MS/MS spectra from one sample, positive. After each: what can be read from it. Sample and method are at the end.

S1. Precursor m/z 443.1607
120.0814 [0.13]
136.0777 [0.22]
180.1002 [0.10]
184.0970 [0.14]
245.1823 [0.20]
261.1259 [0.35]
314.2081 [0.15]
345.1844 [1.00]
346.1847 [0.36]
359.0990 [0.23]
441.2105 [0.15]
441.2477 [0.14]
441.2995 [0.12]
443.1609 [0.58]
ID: Neutral losses: H3PO4 to 345.1844. Low-mass fragments fit 120.0814 C8H10N+. Elutes at 199 s.

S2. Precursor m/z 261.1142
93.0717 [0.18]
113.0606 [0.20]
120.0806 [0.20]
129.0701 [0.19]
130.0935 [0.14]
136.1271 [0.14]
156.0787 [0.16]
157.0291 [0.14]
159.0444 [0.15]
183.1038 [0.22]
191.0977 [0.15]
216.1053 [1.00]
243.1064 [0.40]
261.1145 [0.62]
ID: Low-mass fragments fit 129.0701 C10H9+, 120.0806 C8H10N+, 113.0606 C6H9O2+. Commonly read as 120.0806 (phenylalanine immonium), though other structures fit. Elutes at 211 s.

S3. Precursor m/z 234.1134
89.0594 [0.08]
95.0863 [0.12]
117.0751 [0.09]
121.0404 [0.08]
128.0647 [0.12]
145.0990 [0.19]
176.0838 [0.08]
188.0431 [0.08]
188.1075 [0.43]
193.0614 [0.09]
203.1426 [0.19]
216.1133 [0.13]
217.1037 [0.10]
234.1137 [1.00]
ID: Ion C13H16NO3+, likely [M+H]+ of C13H15NO3; structure open. Elutes at 212 s.

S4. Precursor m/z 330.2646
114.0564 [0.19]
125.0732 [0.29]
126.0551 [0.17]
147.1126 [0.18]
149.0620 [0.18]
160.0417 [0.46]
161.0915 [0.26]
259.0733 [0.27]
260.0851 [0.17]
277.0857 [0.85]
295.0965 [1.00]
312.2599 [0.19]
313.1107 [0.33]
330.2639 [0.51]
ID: Tentative composition C18H36NO4+. Much of the strong signal is not assigned to this ion. Elutes at 218 s.

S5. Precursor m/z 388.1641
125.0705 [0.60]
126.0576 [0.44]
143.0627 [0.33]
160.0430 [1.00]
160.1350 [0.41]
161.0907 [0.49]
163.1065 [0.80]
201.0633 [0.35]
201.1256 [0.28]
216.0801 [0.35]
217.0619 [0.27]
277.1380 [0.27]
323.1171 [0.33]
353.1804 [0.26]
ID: No confident match or formula. Elutes at 219 s.

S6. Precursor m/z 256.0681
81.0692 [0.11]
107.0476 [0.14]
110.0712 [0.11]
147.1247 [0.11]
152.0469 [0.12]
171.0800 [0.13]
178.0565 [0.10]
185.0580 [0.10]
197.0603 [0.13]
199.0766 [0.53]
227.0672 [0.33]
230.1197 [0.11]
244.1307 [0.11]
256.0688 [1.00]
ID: Low-mass fragments fit 110.0712 C5H8N3+. Commonly read as 110.0712 (histidine immonium), though other structures fit. Elutes at 221 s.

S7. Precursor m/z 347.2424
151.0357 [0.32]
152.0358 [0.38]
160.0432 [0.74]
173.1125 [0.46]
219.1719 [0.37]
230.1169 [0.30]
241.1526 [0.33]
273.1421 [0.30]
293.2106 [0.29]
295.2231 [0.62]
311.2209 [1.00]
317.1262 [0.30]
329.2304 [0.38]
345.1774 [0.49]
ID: Neutral losses: 3 H2O to 293.2106. Elutes at 234 s.

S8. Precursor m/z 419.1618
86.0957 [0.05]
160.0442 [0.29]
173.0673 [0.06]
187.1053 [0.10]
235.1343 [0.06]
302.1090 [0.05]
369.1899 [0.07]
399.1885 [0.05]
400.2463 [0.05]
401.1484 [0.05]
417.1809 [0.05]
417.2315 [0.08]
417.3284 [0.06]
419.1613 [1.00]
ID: Ion formula C19H28N2NaO5S+; adduct and structure open. Another ion of the same compound would help confirm this. Elutes at 245 s.

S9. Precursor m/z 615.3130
148.0061 [0.30]
161.0922 [0.22] (C6H13N2O3+)
337.2566 [0.20]
366.1471 [0.22]
462.2709 [0.56]
484.2510 [0.27]
498.2853 [0.47]
502.2562 [0.20] (C29H37NNaO5+ loss of C4H7N3O)
520.2693 [0.66]
521.2847 [0.32]
536.2299 [0.27]
536.2676 [0.41]
613.3044 [0.19]
615.3160 [1.00] (C33H44N4NaO6+ precursor)
ID: Ion C33H44N4NaO6+, likely [M+Na]+ of C33H44N4O6; structure open. A better scan would help confirm this. (p = 0.72). Elutes at 245 s.
Candidates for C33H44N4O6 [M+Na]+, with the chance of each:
- Urobilinogen, CCC1=C(C)C(Cc2[nH]c(Cc3[nH]c(CC4NC(=O)C(C)=C4CC)c(C)c3CCC(=O)O)c(CCC(=O)O)c2C)NC1=O, p=0.43
- CCC1=C(C)C(Cc2[nH]c(Cc3[nH]c(CC4NC(=O)C(CC)=C4C)c(C)c3CCC(=O)O)c(CCC(=O)O)c2C)NC1=O, p=0.04
- other, p=0.53

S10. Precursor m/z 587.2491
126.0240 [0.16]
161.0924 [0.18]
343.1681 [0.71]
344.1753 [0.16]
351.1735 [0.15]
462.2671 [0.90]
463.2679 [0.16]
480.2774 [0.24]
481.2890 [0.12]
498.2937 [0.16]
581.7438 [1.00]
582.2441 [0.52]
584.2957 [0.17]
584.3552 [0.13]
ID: Low-mass fragments fit 161.0924 C6H13N2O3+. Elutes at 251 s.

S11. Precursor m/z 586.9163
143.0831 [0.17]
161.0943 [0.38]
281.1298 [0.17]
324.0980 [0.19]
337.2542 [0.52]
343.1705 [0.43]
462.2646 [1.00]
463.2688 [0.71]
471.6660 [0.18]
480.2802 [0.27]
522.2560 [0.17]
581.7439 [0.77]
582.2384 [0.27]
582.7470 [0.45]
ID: Not annotated. Elutes at 252 s.

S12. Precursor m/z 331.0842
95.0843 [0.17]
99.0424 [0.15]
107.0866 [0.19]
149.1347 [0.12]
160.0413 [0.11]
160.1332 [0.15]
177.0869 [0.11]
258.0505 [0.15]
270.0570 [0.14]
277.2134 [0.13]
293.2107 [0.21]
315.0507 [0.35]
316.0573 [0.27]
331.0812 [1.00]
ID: Low-mass fragments fit 107.0866 C8H11+. Elutes at 271 s.

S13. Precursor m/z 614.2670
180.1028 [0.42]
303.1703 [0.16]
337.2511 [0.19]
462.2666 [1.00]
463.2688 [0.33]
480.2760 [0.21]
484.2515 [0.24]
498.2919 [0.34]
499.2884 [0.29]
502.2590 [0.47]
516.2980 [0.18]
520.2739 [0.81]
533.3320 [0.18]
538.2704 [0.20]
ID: Not annotated. Elutes at 279 s.

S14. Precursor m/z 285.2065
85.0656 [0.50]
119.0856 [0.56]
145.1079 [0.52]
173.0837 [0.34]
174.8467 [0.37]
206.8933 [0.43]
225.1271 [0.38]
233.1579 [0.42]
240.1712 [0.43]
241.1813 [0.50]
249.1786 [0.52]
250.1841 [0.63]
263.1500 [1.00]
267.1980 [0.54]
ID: Tentative composition C16H29O4+. Much of the strong signal is not assigned to this ion. Elutes at 293 s.

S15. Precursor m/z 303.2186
121.0974 [0.14]
135.1191 [0.09]
138.0665 [0.08]
147.1050 [0.09]
215.1234 [0.08]
231.1744 [0.22] (C16H23O+ loss of H8O4)
238.2172 [0.11]
249.1855 [1.00] (C16H25O2+ loss of 3 H2O)
250.1880 [0.18]
267.1962 [0.49] (C16H27O3+ loss of 2 H2O)
285.2129 [0.18]
286.1768 [0.08]
287.1188 [0.12]
301.1578 [0.14]
ID: Tentative composition C16H31O5+. (p = 0.60). Elutes at 294 s.

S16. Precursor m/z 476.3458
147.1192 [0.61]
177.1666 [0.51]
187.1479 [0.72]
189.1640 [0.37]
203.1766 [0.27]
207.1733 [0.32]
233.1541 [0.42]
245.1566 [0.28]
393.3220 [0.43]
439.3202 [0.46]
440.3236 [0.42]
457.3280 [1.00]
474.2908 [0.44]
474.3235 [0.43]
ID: Tentative composition C29H47O5+. What was isolated is the M+1 isotope of that ion. Elutes at 314 s.

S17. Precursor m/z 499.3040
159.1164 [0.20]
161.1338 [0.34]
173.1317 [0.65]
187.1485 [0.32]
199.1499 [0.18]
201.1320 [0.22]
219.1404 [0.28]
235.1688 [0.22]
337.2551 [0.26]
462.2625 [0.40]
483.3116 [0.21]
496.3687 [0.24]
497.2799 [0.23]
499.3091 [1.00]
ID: Low-mass fragments fit 161.1338 C12H17+. Elutes at 317 s.

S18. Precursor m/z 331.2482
121.1024 [0.11] (C9H13+)
122.1051 [0.06]
135.1166 [0.23] (C10H15+ loss of C8H20O5)
145.1050 [0.04]
160.0444 [0.14]
179.1434 [0.05] (C12H19O+ loss of C6H16O4)
232.1149 [0.04]
277.2170 [1.00] (C18H29O2+ loss of 3 H2O)
278.2179 [0.21]
289.1548 [0.05]
295.2257 [0.41]
296.2315 [0.07]
311.1896 [0.05]
313.2313 [0.07]
ID: Ion C18H35O5+, likely [M+H]+ of C18H34O5; structure open. Likely class: Fatty Acyls. (p = 0.83). Elutes at 342 s.

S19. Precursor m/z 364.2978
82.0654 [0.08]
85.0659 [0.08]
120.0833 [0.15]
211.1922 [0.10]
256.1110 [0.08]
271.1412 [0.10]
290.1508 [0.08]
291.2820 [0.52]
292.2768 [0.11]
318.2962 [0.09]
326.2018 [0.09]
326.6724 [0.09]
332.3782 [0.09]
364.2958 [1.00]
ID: Low-mass fragments fit 85.0659 C5H9O+, 82.0654 C5H8N+. Elutes at 344 s.

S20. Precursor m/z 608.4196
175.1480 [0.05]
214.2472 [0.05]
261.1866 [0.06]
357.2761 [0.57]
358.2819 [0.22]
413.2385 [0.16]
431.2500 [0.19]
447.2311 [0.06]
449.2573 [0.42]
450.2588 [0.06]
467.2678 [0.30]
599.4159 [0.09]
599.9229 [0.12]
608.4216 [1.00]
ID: Not annotated. Elutes at 403 s.

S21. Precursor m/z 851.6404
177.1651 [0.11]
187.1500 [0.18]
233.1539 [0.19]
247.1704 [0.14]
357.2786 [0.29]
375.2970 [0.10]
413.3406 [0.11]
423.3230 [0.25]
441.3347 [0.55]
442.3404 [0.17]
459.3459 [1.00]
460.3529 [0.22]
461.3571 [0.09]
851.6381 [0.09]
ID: Unassigned. Elutes at 406 s.

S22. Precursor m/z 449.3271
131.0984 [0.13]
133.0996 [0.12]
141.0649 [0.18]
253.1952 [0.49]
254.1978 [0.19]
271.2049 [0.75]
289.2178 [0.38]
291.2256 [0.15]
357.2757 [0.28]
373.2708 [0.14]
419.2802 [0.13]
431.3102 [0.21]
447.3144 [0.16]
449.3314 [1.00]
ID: Tentative composition C27H45O5+. Elutes at 406 s.

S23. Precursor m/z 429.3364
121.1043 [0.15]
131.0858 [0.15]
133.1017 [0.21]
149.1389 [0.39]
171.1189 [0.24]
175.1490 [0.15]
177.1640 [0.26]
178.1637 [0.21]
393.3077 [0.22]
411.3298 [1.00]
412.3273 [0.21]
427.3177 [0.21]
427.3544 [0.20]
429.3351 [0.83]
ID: Low-mass fragments fit 133.1017 C10H13+, 131.0858 C10H11+. Elutes at 430 s.

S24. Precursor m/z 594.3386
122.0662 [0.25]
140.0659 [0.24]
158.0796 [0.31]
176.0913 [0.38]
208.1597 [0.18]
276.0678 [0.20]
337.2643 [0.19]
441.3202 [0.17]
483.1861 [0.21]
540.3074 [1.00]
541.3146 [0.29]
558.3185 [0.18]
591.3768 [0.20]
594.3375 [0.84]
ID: Neutral losses: 2 H2O to 558.3185, 3 H2O to 540.3074. Elutes at 440 s.

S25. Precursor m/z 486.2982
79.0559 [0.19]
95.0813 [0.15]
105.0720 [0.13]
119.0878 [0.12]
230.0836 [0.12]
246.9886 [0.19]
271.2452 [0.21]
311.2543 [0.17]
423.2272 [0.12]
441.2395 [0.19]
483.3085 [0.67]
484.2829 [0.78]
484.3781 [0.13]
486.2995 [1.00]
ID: Tentative composition C25H45NO6P+. Another ion of the same compound would help confirm this. Elutes at 445 s.

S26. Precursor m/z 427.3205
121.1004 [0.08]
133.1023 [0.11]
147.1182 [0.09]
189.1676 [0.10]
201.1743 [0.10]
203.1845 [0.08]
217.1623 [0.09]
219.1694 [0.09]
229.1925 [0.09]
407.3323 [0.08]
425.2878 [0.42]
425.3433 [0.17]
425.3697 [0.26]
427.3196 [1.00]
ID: Low-mass fragments fit 147.1182 C11H15+, 133.1023 C10H13+. Elutes at 446 s.

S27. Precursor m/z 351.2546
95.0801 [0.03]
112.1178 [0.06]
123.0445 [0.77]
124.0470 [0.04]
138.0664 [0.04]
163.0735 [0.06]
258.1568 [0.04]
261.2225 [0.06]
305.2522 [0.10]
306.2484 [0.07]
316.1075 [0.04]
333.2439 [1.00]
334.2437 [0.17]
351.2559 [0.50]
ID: Neutral losses: H2O to 333.2439. Formula candidates: C21H35O4+ 0.80. Top candidate: [M+H]+ of C21H34O4. If C21H35O4+: fragment formulas: 333.2439 C21H33O3+, 261.2225 C18H29O+, 123.0445 C7H7O2+. Elutes at 449 s.

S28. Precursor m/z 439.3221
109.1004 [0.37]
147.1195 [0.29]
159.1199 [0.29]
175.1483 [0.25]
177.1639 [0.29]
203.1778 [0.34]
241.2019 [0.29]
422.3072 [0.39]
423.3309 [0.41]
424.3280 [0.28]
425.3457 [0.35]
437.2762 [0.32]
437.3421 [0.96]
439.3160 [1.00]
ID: No confident match or formula. Elutes at 459 s.

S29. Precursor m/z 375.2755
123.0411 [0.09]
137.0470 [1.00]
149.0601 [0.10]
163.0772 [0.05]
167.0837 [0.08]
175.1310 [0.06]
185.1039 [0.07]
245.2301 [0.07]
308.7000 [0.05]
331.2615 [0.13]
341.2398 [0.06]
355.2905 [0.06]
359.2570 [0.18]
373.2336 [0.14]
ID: Formula candidates: C21H35N4O2+ 0.11. Elutes at 482 s.

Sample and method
Species: Mus musculus
Mass spectrometer: maXis
Preparation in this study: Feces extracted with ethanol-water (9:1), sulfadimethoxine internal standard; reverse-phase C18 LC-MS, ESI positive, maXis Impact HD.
Sample metadata: method: reverse phase C18, ESI positive, maXis Impact HD; treatment: normal chow diet; time: 5 months; extract: ethanol-water (9:1); health: FVB none; strain: FVB; material: feces; antibiotics: none
Title: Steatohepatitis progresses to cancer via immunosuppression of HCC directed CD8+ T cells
